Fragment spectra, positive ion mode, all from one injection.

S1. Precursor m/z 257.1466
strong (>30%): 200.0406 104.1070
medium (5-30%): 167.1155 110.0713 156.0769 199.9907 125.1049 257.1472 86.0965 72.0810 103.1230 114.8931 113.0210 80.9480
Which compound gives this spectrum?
Ion formula C10H22N2NaO4+; adduct and structure open. This ion alone may not settle the call. Elutes at 0.2 min.

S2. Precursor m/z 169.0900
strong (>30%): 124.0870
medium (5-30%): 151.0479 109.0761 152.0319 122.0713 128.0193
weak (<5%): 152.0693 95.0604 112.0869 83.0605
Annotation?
Unassigned. Elutes at 0.2 min.

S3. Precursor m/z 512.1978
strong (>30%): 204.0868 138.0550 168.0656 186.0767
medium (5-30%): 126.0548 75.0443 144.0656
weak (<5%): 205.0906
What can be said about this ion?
[M+H-H2O]+ of C20H35NO15; a weak lead is globo-H, CC(=O)NC1C(O)OC(CO)C(O)C1OC1OC(CO)C(O)C(O)C1OC1OC(C)C(O)C(O)C1O or something close to it. Likely class: Organooxygen compounds. Estimated probability 0.52. Elutes at 0.2 min.
Structure candidates for C20H35NO15 [M+H-H2O]+, most likely first: globo-H, CC(=O)NC1C(O)OC(CO)C(O)C1OC1OC(CO)C(O)C(O)C1OC1OC(C)C(O)C(O)C1O (0.31); Glycan Le-X Trisaccharide, CC(=O)NC1C(O)OC(CO)C(OC2OC(CO)C(O)C(O)C2O)C1OC1OC(C)C(O)C(O)C1O (0.08); Glycan Le-A Trisaccharide, CC(=O)NC1C(O)OC(CO)C(OC2OC(C)C(O)C(O)C2O)C1OC1OC(CO)C(O)C(O)C1O (0.06); none of these (0.55)
Peak assignments: 204.0868 = C8H14NO5+; 186.0767 = C8H12NO4+; 168.0656 = C8H10NO3+; 144.0656 = C6H10NO3+; 138.0550 = C7H8NO2+; 126.0548 = C6H8NO2+; 75.0443 = C3H7O2+

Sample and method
Sample origin: Homo sapiens
MS platform: Q Exactive
Preparation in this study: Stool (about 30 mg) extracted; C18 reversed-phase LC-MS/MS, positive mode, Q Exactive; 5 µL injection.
Sample metadata: material: feces; method: C18 reversed-phase, positive mode, Q Exactive; clinical group: inflammatory bowel disease
Project: SEED - Hyperbaric
